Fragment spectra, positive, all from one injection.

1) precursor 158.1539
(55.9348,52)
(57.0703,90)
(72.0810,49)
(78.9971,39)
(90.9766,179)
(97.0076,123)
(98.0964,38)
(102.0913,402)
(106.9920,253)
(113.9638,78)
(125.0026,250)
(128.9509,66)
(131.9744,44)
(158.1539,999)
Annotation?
Precursor loses C4H8 to 102.0913. Fragment formulas: 102.0913 C5H12NO+, 98.0964 C6H12N+, 72.0810 C4H10N+, 57.0703 C4H9+. Ion formula C9H20NO+; adduct and structure open. Eluted at 244 s.

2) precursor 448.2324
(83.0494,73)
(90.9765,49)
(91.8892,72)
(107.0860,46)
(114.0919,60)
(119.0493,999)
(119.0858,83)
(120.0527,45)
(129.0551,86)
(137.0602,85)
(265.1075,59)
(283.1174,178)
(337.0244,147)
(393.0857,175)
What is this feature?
Fragment formulas: 283.1174 C14H19O6+, 129.0551 C6H9O3+, 119.0493 C8H7O+. Ion formula probably C24H34NO7+. Eluted at 260 s.

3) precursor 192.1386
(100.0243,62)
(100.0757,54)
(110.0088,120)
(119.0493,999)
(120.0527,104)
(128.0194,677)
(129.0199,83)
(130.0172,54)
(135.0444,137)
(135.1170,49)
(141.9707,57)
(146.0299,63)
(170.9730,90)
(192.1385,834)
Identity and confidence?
Peaks explained: 119.0493 C8H7O+, 100.0757 C5H10NO+. Ion formula C12H18NO+; adduct and structure open. Eluted at 238 s.

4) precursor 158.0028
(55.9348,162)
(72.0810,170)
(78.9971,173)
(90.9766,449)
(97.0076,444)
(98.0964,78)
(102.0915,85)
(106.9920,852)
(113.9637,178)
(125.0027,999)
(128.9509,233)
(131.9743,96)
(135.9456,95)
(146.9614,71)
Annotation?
No confident match or formula. Eluted at 242 s.

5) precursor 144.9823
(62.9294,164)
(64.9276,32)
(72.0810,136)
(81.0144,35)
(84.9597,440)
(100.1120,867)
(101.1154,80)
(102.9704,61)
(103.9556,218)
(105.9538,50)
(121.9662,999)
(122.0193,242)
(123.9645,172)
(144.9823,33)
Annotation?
Likely inorganic or metal-containing ion. Eluted at 248 s.

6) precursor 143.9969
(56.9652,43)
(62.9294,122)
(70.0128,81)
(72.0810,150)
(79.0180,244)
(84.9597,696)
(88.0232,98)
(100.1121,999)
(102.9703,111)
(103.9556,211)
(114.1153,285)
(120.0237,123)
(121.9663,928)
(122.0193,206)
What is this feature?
Fragments with one fitting formula: 79.0180 C5H3O+. Eluted at 250 s.

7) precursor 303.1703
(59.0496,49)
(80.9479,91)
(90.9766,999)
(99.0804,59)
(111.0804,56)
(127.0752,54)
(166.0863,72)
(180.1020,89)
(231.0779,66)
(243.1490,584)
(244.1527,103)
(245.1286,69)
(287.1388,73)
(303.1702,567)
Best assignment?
Precursor loses C2H4O2 to 243.1490. Ion formula C17H23N2O3+; adduct and structure open. This scan alone may not settle the call. Eluted at 240 s.

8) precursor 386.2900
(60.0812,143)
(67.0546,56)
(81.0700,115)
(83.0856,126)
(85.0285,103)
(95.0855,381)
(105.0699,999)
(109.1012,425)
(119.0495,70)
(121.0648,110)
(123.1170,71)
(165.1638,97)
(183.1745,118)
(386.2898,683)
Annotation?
Peaks explained: 109.1012 C8H13+, 105.0699 C8H9+, 95.0855 C7H11+. A weak lead: CAR 14:1;O, C21H39NO5, [M+H]+. Eluted at 258 s.

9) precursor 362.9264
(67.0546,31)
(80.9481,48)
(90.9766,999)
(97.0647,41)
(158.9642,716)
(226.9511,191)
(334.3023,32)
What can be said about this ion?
Likely salt cluster ion: C5H5O10Na6+. Eluted at 263 s.

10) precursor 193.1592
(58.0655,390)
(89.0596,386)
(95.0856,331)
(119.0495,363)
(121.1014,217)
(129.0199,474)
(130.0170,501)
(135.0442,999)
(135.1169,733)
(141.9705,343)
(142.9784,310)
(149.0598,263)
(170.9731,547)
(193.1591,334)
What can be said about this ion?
Fragments: 135.1169 C10H15+, 121.1014 C9H13+, 95.0856 C7H11+. Ion formula probably C13H21O+. Much of the strong signal is not assigned to this ion. Eluted at 243 s.

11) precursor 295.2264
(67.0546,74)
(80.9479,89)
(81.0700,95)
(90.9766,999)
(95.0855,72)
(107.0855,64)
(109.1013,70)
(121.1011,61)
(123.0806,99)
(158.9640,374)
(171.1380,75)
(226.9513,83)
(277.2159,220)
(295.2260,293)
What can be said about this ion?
Precursor loses H2O to 277.2159. Fragment formulas: 277.2159 C18H29O2+, 171.1380 C10H19O2+, 123.0806 C8H11O+, 81.0700 C6H9+. Likely formula C18H30O3 ([M+H]+, ion C18H31O3+). Much of the strong signal is not assigned to this ion. Eluted at 245 s.

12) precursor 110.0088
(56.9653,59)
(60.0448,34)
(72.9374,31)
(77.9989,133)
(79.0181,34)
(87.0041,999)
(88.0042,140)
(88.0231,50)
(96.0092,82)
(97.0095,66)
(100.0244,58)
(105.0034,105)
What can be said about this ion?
Likely magnesium adduct ion: MgC3H4NO2+. Eluted at 255 s.

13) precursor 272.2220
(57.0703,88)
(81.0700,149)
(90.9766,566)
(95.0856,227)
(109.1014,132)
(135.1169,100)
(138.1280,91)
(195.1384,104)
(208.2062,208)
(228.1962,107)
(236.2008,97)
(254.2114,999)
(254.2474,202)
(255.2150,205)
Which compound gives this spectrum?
Precursor loses H2O to 254.2114, CH2O2 + H2O to 208.2062. Fragment formulas: 254.2114 C15H28NO2+, 95.0856 C7H11+. Likely formula C15H29NO3 ([M+H]+, ion C15H30NO3+). Eluted at 262 s.

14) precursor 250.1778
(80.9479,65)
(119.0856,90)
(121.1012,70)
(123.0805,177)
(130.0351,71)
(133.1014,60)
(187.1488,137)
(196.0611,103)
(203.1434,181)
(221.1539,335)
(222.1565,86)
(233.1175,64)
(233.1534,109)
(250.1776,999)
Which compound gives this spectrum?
Ion formula C13H25NNaO2+; adduct and structure open. This ion alone may not settle the call. Eluted at 269 s.

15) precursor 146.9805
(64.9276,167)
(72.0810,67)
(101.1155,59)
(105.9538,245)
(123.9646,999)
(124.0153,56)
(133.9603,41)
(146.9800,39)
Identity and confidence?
Likely inorganic or metal-containing ion. This scan alone may not settle the call. Eluted at 262 s.

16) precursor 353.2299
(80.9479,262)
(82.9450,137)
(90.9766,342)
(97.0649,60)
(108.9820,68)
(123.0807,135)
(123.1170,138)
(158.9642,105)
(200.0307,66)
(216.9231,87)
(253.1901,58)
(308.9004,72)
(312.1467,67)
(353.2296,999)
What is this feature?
Ion formula probably C18H34NaO5+. This scan alone may not settle the call. Eluted at 250 s.

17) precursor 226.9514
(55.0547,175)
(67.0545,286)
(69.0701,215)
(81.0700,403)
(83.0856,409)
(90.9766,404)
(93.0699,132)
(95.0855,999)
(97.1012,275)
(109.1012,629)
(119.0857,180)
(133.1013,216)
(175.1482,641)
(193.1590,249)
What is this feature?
Likely salt cluster ion: C3HO4F3Na3+. This scan alone may not settle the call. Eluted at 247 s.

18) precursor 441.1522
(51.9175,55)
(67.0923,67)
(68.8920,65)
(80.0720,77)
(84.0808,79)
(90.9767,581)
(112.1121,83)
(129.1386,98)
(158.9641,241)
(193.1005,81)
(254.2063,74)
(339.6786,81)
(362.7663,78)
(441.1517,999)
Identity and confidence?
Fragments with one fitting formula: 129.1386 C7H17N2+, 112.1121 C7H14N+, 84.0808 C5H10N+. Eluted at 239 s.

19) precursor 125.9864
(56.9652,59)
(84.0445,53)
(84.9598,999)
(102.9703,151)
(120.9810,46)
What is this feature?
Likely calcium adduct ion: CaC3H4NO2+. Eluted at 259 s.

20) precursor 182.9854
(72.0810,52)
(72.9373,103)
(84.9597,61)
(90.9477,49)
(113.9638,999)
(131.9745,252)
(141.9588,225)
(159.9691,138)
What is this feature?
Likely inorganic or metal-containing ion. Eluted at 254 s.

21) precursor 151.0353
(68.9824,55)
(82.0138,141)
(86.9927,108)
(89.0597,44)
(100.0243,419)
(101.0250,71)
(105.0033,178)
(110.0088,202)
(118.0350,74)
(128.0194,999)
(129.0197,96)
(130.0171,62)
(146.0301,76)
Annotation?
Likely magnesium adduct ion: MgC5H7N2O2+. Eluted at 247 s.

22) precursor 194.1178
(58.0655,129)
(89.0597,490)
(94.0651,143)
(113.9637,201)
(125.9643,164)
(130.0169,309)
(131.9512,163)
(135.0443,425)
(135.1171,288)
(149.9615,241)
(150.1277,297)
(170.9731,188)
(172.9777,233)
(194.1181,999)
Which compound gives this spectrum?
Precursor loses CO2 to 150.1277, C3H9N to 135.0443. Ion formula probably C11H16NO2+. This scan alone may not settle the call. Eluted at 264 s.

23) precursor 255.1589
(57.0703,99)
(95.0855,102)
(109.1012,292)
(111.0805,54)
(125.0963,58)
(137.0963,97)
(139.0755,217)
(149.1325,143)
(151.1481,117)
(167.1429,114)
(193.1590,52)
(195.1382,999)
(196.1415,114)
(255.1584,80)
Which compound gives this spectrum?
Precursor loses C2H4O2 to 195.1382, C6H10O4 to 109.1012. Main product ions: 195.1382 C12H19O2+, 139.0755 C8H11O2+, 109.1012 C8H13+. Likely formula C14H22O4 ([M+H]+, ion C14H23O4+). Eluted at 253 s.

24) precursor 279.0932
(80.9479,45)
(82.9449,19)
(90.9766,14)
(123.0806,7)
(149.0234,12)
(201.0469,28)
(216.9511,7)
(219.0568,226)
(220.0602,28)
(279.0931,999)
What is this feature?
Precursor loses C6H6 to 201.0469. Ion formula probably C18H16OP+. Eluted at 251 s.

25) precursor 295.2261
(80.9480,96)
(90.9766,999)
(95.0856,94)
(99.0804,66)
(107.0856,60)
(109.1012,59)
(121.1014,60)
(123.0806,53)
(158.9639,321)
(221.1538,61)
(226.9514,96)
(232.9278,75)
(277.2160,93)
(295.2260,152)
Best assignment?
Fragment formulas: 277.2160 C18H29O2+, 99.0804 C6H11O+, 95.0856 C7H11+. Likely formula C18H30O3 ([M+H]+, ion C18H31O3+). Much of the strong signal is not assigned to this ion. Eluted at 268 s.

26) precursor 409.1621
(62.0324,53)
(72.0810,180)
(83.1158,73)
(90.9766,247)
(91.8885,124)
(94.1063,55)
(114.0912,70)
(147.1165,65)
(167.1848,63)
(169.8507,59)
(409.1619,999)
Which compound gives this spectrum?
Ion formula C22H26NaO6+; adduct and structure open. This scan alone may not settle the call. Eluted at 257 s.

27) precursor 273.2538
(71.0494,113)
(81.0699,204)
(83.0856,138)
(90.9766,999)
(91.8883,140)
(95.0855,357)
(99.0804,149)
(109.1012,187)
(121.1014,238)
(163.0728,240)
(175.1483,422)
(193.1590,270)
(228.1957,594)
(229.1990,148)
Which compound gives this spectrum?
Precursor loses C2H7N to 228.1957. Fragments with one fitting formula: 109.1012 C8H13+, 99.0804 C6H11O+, 95.0855 C7H11+, 83.0856 C6H11+, 81.0699 C6H9+. Eluted at 242 s.

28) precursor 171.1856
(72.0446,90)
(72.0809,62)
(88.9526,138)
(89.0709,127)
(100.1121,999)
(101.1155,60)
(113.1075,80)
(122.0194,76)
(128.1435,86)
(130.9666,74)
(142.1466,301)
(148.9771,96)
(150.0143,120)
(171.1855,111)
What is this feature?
Fragment formulas: 128.1435 C8H18N+, 113.1075 C6H13N2+, 100.1121 C6H14N+. Likely formula C10H22N2 ([M+H]+, ion C10H23N2+). Eluted at 258 s.
Ranked candidates for C10H22N2 [M+H]+: N,N,N',N'-tetraethylethene-1,2-diamine, CCN(C=CN(CC)CC)CC (17%); something else (83%)

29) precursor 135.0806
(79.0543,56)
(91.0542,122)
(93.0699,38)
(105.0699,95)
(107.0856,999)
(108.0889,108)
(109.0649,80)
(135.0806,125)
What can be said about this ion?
Precursor loses CO to 107.0856. Fragment formulas: 107.0856 C8H11+, 105.0699 C8H9+, 91.0542 C7H7+. Likely formula C9H10O ([M+H]+, ion C9H11O+). Class: Benzene and substituted derivatives. Eluted at 251 s.
Ranked candidates for C9H10O [M+H]+: 3,4-Dimethylbenzaldehyde, Cc1ccc(C=O)cc1C (15%); 2,4-Dimethylbenzaldehyde, Cc1ccc(C=O)c(C)c1 (7%); 3,5-Dimethylbenzaldehyde, Cc1cc(C)cc(C=O)c1 (4%); something else (74%)

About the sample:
Species: Homo sapiens
MS platform: Q Exactive
Run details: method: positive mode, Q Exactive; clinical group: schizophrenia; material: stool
Project: Schizophrenia and aging study
